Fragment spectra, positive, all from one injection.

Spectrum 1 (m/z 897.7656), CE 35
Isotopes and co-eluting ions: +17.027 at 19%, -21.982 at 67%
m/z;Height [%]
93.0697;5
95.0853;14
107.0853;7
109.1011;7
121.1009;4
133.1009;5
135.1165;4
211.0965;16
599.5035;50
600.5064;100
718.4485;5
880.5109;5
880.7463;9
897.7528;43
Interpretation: Low-mass fragments fit 109.1011 C8H13+, 107.0853 C8H11+, 95.0853 C7H11+. No confident formula. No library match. RT = 11.6 min

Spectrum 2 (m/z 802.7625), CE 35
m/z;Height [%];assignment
134.9957;7;
240.2686;72;C16H34N+
241.2718;28;
262.2524;23;C18H32N+
264.2684;100;C18H34N+
282.2794;10;C18H36NO+
283.2635;18;C18H35O2+
312.3720;9;
372.7668;10;
385.3100;8;C26H41O2+
423.6990;9;
490.4976;9;C33H64NO+
520.5083;40;C34H66NO2+
634.2087;10;
Interpretation: Best ion formula, uncertain: C52H100NO4+. A better scan would help confirm this. Confidence 0.73. RT = 11.6 min

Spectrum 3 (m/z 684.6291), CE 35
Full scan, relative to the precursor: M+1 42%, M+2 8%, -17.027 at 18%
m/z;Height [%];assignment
81.0697;4;C6H9+
89.0595;3;
95.0853;8;C7H11+
109.1009;6;C8H13+
121.1009;3;
135.1166;6;C10H15+
147.1166;13;C11H15+
149.1323;6;C11H17+
161.1323;11;C12H17+
175.1480;4;C13H19+
215.1792;4;C16H23+
243.2104;5;C18H27+
259.2418;4;
369.3523;100;C27H45+
Interpretation: Ion C45H82NO3+, likely [M+NH4]+ of C45H78O3; structure open. Class: Steroids and steroid derivatives. Confidence 0.87. RT = 11.6 min

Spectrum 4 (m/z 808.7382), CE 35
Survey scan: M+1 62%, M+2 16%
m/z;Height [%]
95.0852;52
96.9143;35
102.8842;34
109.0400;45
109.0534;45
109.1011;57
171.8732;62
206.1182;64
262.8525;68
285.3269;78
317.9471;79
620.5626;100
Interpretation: Best ion formula, uncertain: C50H98NO6+. RT = 11.6 min

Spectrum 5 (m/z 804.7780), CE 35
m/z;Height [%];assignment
89.0596;48;
133.0858;63;
177.1119;37;
241.2161;35;C15H29O2+
264.2692;23;C18H34N+
436.7881;19;
462.8698;18;
513.6622;19;
522.5246;100;C34H68NO2+
540.5341;29;C34H70NO3+
548.5419;42;
554.8254;21;
591.3560;33;
786.7705;43;C52H100NO3+
Interpretation: Best ion formula, uncertain: C52H102NO4+. A better scan would help confirm this. Confidence 0.73. RT = 11.6 min

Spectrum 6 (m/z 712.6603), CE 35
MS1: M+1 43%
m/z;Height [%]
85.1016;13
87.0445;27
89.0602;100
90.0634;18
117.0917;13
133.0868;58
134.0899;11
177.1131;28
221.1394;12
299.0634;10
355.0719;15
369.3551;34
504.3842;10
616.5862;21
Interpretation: Low-mass fragments fit 89.0602 C4H9O2+, 87.0445 C4H7O2+, 85.1016 C6H13+. No confident formula. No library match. RT = 11.6 min

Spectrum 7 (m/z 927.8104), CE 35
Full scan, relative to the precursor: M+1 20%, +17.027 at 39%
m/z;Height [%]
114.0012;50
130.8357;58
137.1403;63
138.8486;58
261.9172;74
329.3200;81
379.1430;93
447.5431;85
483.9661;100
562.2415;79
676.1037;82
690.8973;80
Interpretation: Best ion formula, uncertain: C58H107N2O6+. This ion alone may not settle the call. Much of the strong signal is not assigned to this ion. RT = 11.7 min

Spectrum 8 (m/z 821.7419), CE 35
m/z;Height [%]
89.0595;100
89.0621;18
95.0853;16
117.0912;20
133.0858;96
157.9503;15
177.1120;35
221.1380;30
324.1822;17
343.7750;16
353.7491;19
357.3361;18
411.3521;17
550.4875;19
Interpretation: Best ion formula, uncertain: C51H98NO6+. The spectrum may be mixed. RT = 11.7 min

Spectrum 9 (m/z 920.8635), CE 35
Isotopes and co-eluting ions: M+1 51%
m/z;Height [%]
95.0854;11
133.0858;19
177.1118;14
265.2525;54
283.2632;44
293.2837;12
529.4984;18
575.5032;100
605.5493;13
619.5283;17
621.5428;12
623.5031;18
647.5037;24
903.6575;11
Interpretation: Best ion formula, uncertain: C58H114NO6+. RT = 11.7 min

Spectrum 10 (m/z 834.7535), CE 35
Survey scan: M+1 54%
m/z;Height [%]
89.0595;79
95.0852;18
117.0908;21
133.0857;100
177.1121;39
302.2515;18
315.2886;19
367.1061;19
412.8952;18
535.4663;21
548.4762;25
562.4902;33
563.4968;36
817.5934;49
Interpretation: Best ion formula, uncertain: C52H100NO6+. RT = 11.7 min

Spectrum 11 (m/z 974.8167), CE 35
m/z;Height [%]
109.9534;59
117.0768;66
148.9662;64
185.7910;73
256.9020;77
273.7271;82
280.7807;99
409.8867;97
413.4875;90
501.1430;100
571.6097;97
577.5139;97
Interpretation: Best ion formula, uncertain: C63H108NO6+. Much of the strong signal is not assigned to this ion. RT = 11.7 min

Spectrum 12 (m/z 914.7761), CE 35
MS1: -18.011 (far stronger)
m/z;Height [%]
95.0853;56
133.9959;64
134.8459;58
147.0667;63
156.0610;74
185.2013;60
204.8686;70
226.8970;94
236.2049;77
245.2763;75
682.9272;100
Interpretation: Composition C57H104NO7+; not identified further. A better scan would help confirm this. Much of the strong signal is not assigned to this ion. RT = 11.7 min

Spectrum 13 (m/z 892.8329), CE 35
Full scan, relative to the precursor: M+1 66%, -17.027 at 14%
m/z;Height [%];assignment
95.0851;11;C7H11+
97.1008;10;C7H13+
121.1007;11;C9H13+
135.1164;14;C10H15+
149.1321;10;C11H17+
247.2418;24;C18H31+
265.2525;100;C18H33O+
283.2631;70;C18H35O2+
293.2839;28;C20H37O+
311.2946;23;C20H39O2+
529.4992;27;
547.5098;18;C36H67O3+
557.5295;29;
575.5405;11;C38H71O3+
Interpretation: Best ion formula, uncertain: C56H110NO6+. RT = 11.7 min

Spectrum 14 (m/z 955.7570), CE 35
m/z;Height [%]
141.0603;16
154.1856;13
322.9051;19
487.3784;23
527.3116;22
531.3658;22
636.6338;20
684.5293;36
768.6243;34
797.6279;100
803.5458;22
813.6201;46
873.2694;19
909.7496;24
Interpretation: Losses from the precursor: CH2O2 to 909.7496. No confident formula. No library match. RT = 11.7 min

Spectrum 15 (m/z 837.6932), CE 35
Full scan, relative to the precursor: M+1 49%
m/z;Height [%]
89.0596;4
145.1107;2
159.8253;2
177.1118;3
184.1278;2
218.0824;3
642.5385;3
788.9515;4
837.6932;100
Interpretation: Best ion formula, uncertain: C54H93O6+. A better scan would help confirm this. RT = 11.7 min

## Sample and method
Organism: Homo sapiens
Acquired on: Obitrap ID-X Tribrid
Study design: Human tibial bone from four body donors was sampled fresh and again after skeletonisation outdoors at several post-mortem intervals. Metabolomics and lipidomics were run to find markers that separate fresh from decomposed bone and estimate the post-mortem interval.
Run details: material: tibial bone; decomposition stage: Skeletonised; clinical group: deceased body donor; method: reversed-phase C18, positive ESI, lipidomics; time: 834 days post-mortem
Dataset: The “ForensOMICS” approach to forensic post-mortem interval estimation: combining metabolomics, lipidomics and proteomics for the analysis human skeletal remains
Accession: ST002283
